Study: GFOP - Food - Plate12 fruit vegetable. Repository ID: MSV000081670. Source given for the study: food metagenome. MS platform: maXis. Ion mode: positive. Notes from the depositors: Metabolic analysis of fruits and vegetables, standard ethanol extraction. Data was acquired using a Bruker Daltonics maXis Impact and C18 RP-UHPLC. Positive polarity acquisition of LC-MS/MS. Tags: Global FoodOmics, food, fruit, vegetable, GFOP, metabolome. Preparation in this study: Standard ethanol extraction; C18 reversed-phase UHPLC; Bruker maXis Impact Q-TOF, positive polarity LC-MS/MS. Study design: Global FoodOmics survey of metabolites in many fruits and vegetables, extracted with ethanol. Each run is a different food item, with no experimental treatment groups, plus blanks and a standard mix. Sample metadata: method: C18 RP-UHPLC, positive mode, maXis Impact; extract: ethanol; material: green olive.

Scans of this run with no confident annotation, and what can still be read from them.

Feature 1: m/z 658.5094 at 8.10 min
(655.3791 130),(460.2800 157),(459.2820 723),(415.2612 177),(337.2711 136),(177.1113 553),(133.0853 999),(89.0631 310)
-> Best ion formula, uncertain: C33H72NO11+. This scan alone may not settle the call.

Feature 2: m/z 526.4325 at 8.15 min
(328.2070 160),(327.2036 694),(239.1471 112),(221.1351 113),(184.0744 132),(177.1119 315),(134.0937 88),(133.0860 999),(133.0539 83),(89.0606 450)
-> Best ion formula, uncertain: C27H60NO8+. This spectrum alone may not be enough to confirm it.

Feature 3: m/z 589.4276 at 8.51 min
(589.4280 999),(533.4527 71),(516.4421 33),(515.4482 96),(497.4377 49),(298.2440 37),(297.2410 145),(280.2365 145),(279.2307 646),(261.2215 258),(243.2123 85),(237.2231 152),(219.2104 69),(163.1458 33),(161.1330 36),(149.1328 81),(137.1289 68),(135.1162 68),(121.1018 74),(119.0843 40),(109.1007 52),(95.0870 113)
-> Best ion formula, uncertain: C30H62NaO9+. Another ion of the same compound would help confirm this. Estimated probability 0.78.
Fragment ions: 109.1007 C8H13+ | 121.1018 C9H13+ | 135.1162 C10H15+ | 149.1328 C11H17+ | 161.1330 C12H17+ | 219.2104 C16H27+ | 261.2215 C18H29O+ | 279.2307 C18H31O2+ | 589.4280 C30H62NaO9+ (precursor)

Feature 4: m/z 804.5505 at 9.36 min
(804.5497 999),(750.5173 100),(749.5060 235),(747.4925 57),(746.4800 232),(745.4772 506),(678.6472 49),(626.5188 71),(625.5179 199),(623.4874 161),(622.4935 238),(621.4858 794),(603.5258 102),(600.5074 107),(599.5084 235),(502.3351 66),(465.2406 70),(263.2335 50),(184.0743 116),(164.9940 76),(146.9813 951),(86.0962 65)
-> Tentatively the lipid PC 36:4 (C44H80NO8P, [M+Na]+). Estimated probability 0.59.
Fragment ions: 86.0962 C5H12N+ | 146.9813 C2H5NaO4P+ | 263.2335 C16H32NaO+ | 465.2406 C25H38O6P+ | 600.5074 C33H72NNaO4P+ | 745.4772 C41H71NaO8P+ (C3H9N lost) | 747.4925 C41H73NaO8P+ (C3H7N lost) | 749.5060 C41H75NaO8P+ (C3H5N lost) | 804.5497 C44H80NNaO8P+ (precursor)

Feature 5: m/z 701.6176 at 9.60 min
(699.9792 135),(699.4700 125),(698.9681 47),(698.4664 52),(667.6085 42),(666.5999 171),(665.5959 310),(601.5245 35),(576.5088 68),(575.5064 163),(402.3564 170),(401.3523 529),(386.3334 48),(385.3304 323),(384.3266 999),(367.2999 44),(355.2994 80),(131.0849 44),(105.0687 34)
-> Best ion formula, uncertain: C44H81N2O4+. Likely class: Fatty Acyls. Estimated probability 0.67.
Possible structures for C44H80N2O4 [M+H]+ (probability): CCCCCCC(O)CCCCCCCCCCC(=O)NCc1cccc(CNC(=O)CCCCCCCCCCC(O)CCCCCC)c1 (0.28) | CCCCCCC(O)CCCCCCCCCCC(=O)NCc1ccc(CNC(=O)CCCCCCCCCCC(O)CCCCCC)cc1 (0.17) | CCCCCCCC(O)CCCCCCCCCC(=O)NCc1cccc(CNC(=O)CCCCCCCCCC(O)CCCCCCC)c1 (0.03) | not listed (0.52)
Fragment ions: 131.0849 C10H11+ | 355.2994 C25H39O+ | 367.2999 C26H39O+ | 384.3266 C26H42NO+ | 401.3523 C26H45N2O+ | 665.5959 C44H77N2O2+ (2 H2O lost)

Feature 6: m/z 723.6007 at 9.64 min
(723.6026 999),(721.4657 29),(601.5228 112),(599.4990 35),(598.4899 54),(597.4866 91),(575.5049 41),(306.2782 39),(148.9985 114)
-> C44H80N2NaO4+; most likely C44H80N2O4 as [M+Na]+. No structure assigned. Another ion of the same compound would help confirm this. Estimated probability 0.70.
Fragment ions: 306.2782 C20H36NO+ | 575.5049 C37H67O4+ | 598.4899 C37H67NaO4+• | 599.4990 C37H68NaO4+ | 601.5228 C42H67NO+• | 723.6026 C44H80N2NaO4+ (precursor)

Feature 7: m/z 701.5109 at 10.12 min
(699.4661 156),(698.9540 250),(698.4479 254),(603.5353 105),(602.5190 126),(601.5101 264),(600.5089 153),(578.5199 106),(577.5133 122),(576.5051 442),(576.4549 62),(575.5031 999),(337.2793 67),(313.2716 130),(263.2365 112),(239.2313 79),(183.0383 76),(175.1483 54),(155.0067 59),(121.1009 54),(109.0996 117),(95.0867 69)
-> [M+H]+ of C39H73O8P; a weak lead is 1-palmitoyl-2-linoleoyl-glycero-3-phosphoethanol, CCCCCC=CCC=CCCCCCCCC(=O)OC(COC(=O)CCCCCCCCCCCCCCC)COP(=O)(O)OCC or something close to it. Likely class: Glycerophospholipids. This scan alone may not settle the call. Estimated probability 0.55.
Possible structures for C39H73O8P [M+H]+ (probability): 1-palmitoyl-2-linoleoyl-glycero-3-phosphoethanol, CCCCCC=CCC=CCCCCCCCC(=O)OC(COC(=O)CCCCCCCCCCCCCCC)COP(=O)(O)OCC (0.55) | CCCCCC=CCC=CCCCCCCCC(=O)OCC(COP(=O)(O)OCC)OC(=O)CCCCCCCCCCCCCCC (0.09) | CCCCCC=CCC=CCCCCCCCC(=O)OC(COC(=O)C(C)CCCCCCCCCCCCC)COP(=O)(O)OCC (0.03) | not listed (0.33)
Fragment ions: 121.1009 C9H13+ | 175.1483 C13H19+ | 263.2365 C18H31O+ | 575.5031 C37H67O4+ | 600.5089 C39H68O4+• | 603.5353 C39H71O4+ (H3PO4 lost)

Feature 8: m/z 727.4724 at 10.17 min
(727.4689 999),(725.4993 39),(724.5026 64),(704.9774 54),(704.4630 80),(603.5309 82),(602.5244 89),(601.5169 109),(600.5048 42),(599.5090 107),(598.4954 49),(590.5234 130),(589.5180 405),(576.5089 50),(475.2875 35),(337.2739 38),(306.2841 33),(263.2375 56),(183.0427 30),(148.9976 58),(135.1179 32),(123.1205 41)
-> Formula: undetermined. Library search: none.

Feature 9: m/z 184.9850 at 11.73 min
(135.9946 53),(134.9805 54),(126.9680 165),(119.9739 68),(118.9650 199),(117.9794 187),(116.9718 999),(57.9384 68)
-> Likely inorganic or metal-containing ion. Estimated probability 0.80.

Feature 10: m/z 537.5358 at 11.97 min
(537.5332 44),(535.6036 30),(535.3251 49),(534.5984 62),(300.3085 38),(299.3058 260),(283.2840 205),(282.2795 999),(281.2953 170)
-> [M+H]+ of C34H68N2O2; a weak lead is N-[2-(hexadecanoylamino)ethyl]hexadecanamide, CCCCCCCCCCCCCCCC(=O)NCCNC(=O)CCCCCCCCCCCCCCC or something close to it. Likely class: Fatty Acyls. Estimated probability 0.68.
Possible structures for C34H68N2O2 [M+H]+ (probability): N-[2-(hexadecanoylamino)ethyl]hexadecanamide, CCCCCCCCCCCCCCCC(=O)NCCNC(=O)CCCCCCCCCCCCCCC (0.68) | not listed (0.32)
Fragment ions: 281.2953 C18H37N2+ | 282.2795 C18H36NO+ | 299.3058 C18H39N2O+ | 537.5332 C34H69N2O2+ (precursor)

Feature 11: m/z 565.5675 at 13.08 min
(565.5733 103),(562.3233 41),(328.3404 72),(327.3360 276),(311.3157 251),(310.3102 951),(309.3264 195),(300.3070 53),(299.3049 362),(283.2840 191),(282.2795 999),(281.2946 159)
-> [M+H]+ of C36H72N2O2; a weak lead is N-[2-(hexadecanoylamino)ethyl]octadecanamide, CCCCCCCCCCCCCCCCCC(=O)NCCNC(=O)CCCCCCCCCCCCCCC or something close to it. Likely class: Fatty Acyls. Estimated probability 0.58.
Possible structures for C36H72N2O2 [M+H]+ (probability): N-[2-(hexadecanoylamino)ethyl]octadecanamide, CCCCCCCCCCCCCCCCCC(=O)NCCNC(=O)CCCCCCCCCCCCCCC (0.58) | not listed (0.42)
Fragment ions: 281.2946 C18H37N2+ | 282.2795 C18H36NO+ | 299.3049 C18H39N2O+ | 309.3264 C20H41N2+ | 310.3102 C20H40NO+ | 327.3360 C20H43N2O+

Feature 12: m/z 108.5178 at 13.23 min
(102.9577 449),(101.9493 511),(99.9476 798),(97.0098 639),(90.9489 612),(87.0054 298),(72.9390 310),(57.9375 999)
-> Likely inorganic or metal-containing ion. This scan alone may not settle the call. Estimated probability 0.78.

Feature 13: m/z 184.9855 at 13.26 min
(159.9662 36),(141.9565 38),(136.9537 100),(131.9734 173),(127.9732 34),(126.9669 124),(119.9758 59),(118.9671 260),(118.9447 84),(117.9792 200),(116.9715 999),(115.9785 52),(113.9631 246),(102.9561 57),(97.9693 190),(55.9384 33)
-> Likely inorganic or metal-containing ion. Estimated probability 0.80.

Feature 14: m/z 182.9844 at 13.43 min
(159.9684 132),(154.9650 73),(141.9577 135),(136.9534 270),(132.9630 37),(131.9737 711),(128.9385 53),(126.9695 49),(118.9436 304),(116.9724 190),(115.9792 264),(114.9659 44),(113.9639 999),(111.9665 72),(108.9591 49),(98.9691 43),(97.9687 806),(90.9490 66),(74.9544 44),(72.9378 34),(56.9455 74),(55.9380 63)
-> Likely inorganic or metal-containing ion. Estimated probability 0.80.
